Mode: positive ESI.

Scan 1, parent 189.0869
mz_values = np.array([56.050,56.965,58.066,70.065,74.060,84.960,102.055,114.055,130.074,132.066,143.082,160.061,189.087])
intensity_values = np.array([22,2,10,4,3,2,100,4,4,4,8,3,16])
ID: [M+H]+ of C7H12N2O4; best candidate, uncertain: 2-[3-(carboxymethyl)imidazolidin-1-yl]acetic acid, O=C(O)CN1CCN(CC(=O)O)C1. Estimated probability 0.63. RT 0.4 min.
Possible structures for C7H12N2O4 [M+H]+ (probability): 2-[3-(carboxymethyl)imidazolidin-1-yl]acetic acid, O=C(O)CN1CCN(CC(=O)O)C1 (63%) | not listed (37%)
Peak formulas, by exact mass: 189.087: precursor | 143.082: C6H11N2O2+ loss of CH2O2 | 114.055: C5H8NO2+ loss of C2H5NO2 | 102.055: C4H8NO2+ loss of C3H5NO2 | 58.066: C3H8N+ | 56.050: C3H6N+

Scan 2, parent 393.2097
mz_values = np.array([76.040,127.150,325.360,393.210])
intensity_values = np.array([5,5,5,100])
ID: Composition C16H34NaO9+; not identified further. This ion alone may not settle the call. RT 2.2 min.

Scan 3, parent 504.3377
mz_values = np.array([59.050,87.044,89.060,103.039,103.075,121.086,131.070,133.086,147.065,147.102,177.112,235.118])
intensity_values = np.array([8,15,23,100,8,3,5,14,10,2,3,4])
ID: Likely formula C22H46O11 ([M+NH4]+, ion C22H50NO11+). Class: Organooxygen compounds. Estimated probability 0.74. RT 2.5 min.
Possible structures for C22H46O11 [M+NH4]+ (probability): CCOCCOCCOCCOCCOCCOCCOCCOCCOCCOCCO (30%) | not listed (70%)
Peak formulas, by exact mass: 235.118: C10H19O6+ | 147.065: C6H11O4+ | 133.086: C6H13O3+ | 131.070: C6H11O3+ | 103.075: C5H11O2+ | 103.039: C4H7O3+ | 89.060: C4H9O2+ | 87.044: C4H7O2+ | 59.050: C3H7O+

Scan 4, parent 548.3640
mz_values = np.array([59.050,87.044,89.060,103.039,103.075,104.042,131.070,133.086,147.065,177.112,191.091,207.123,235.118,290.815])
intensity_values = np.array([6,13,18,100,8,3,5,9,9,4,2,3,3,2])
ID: Likely formula C24H50O12 ([M+NH4]+, ion C24H54NO12+). Estimated probability 0.90. RT 2.5 min.
Peak formulas, by exact mass: 177.112: C8H17O4+ | 147.065: C6H11O4+ | 133.086: C6H13O3+ | 131.070: C6H11O3+ | 103.075: C5H11O2+ | 103.039: C4H7O3+ | 89.060: C4H9O2+ | 87.044: C4H7O2+ | 59.050: C3H7O+

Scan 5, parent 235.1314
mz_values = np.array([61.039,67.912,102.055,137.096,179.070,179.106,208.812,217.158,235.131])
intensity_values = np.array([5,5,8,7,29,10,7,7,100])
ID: Low-mass fragments fit 137.096 C9H13O+. RT 3.4 min.

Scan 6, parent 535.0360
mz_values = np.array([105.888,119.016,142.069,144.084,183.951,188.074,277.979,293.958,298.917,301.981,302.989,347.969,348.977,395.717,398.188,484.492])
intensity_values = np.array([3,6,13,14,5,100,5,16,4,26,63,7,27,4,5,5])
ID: Formula candidates: C22H16N4NaO7S2+ (86% of fragment height). RT 3.4 min.

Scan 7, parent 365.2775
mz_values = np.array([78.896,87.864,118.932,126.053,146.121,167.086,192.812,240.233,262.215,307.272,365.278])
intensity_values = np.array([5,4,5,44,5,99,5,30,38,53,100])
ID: Composition C19H38N2NaO3+; not identified further. Class: Carboxylic acids and derivatives. Estimated probability 0.98. RT 4.1 min.
Peak formulas, by exact mass: 365.278: precursor | 307.272: C17H36N2NaO+ loss of C2H2O2 | 262.215: C15H29NNaO+ | 126.053: C4H9NNaO2+

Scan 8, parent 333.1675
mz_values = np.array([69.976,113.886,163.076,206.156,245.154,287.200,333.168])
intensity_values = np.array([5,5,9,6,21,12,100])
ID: Likely formula C17H26O5 ([M+Na]+, ion C17H26NaO5+). This ion alone may not settle the call. Estimated probability 0.78. RT 4.3 min.
Peak formulas, by exact mass: 333.168: precursor | 245.154: C16H21O2+ loss of CH5NaO3 | 163.076: C10H11O2+

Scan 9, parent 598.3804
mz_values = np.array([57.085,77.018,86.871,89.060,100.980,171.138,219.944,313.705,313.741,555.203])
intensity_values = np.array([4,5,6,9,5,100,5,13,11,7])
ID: Best ion formula, uncertain: C28H56NO12+. Estimated probability 0.73. RT 4.3 min.
Peak formulas, by exact mass: 171.138: C10H19O2+ | 89.060: C4H9O2+

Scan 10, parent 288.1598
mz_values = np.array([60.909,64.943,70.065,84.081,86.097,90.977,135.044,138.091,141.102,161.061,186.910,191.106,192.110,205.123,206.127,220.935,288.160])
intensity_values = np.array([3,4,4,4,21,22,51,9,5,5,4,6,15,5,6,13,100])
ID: Likely Piperanine, O=C(C=CCCc1ccc2c(c1)OCO2)N1CCCCC1 (C17H21NO3, [M+H]+). Class: Benzodioxoles. Estimated probability 0.82. RT 4.4 min.
Possible structures for C17H21NO3 [M+H]+ (probability): Piperanine, O=C(C=CCCc1ccc2c(c1)OCO2)N1CCCCC1 (82%) | not listed (18%)
Peak formulas, by exact mass: 288.160: precursor | 205.123: C13H17O2+ loss of C4H5NO | 161.061: C10H9O2+ | 138.091: C8H12NO+ (*C=CC(=O)N1CCCCC1) | 135.044: C8H7O2+ methylenedioxybenzyl or methoxybenzoyl | 86.097: C5H12N+ (*N1CCCCC1) | 84.081: C5H10N+ tetrahydropyridinium (piperidine type) | 70.065: C4H8N+

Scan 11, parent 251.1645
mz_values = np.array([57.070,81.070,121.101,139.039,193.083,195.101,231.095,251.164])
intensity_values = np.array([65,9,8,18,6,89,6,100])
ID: Likely 3,5-Di-Tert-Butyl-4-Hydroxybenzoic Acid, CC(C)(C)c1cc(C(=O)O)cc(C(C)(C)C)c1O (C15H22O3, [M+H]+). Class: Benzene and substituted derivatives. Estimated probability 0.70. RT 4.6 min.
Possible structures for C15H22O3 [M+H]+ (probability): 3,5-Di-Tert-Butyl-4-Hydroxybenzoic Acid, CC(C)(C)c1cc(C(=O)O)cc(C(C)(C)C)c1O (70%) | not listed (30%)
Peak formulas, by exact mass: 251.164: precursor | 195.101: C11H15O3+ (*c1cc(C(=O)O)cc(C(C)(C)C)c1O) | 139.039: C7H7O3+ | 121.101: C9H13+ | 81.070: C6H9+ | 57.070: C4H9+ (*C(C)(C)C)

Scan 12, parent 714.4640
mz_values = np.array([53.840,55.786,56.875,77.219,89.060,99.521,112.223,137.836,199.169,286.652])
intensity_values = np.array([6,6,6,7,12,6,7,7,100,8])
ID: Best ion formula, uncertain: C34H68NO14+. Estimated probability 0.63. RT 4.9 min.
Peak formulas, by exact mass: 199.169: C12H23O2+ | 89.060: C4H9O2+

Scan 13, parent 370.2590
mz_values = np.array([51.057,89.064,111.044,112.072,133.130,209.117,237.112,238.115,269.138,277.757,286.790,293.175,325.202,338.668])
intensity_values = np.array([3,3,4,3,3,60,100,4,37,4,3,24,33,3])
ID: Best ion formula, uncertain: C20H36NO5+. Estimated probability 0.60. RT 4.9 min.
Peak formulas, by exact mass: 325.202: C18H29O5+ loss of C2H7N | 293.175: C17H25O4+ loss of C3H11NO | 269.138: C14H21O5+ | 209.117: C12H17O3+

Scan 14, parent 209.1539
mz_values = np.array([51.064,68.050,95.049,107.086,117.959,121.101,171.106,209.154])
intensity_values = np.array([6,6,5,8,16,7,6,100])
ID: Best ion formula, uncertain: C13H21O2+. RT 5.1 min.

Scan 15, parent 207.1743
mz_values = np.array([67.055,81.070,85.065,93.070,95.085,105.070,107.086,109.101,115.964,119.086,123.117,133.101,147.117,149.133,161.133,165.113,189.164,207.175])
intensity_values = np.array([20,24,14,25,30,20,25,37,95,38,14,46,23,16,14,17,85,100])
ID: Composition C14H23O+; not identified further. Estimated probability 1.00. RT 6.7 min.
Peak formulas, by exact mass: 207.175: precursor | 189.164: C14H21+ loss of H2O | 161.133: C12H17+ loss of C2H6O | 149.133: C11H17+ loss of C3H6O | 147.117: C11H15+ loss of C3H8O | 133.101: C10H13+ loss of C4H10O | 123.117: C9H15+ loss of C5H8O | 119.086: C9H11+ loss of C5H12O | 109.101: C8H13+ loss of C6H10O | 107.086: C8H11+ | 105.070: C8H9+ | 95.085: C7H11+ | 93.070: C7H9+ | 85.065: C5H9O+ | 81.070: C6H9+ | 67.055: C5H7+

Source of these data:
Species: Homo sapiens
Mass spectrometer: Q Exactive
Sample metadata: material: plasma; clinical group: osteoarthritis
Dataset: 05122022 Osteoarthritis plasma
Tags: plasma, arthritis
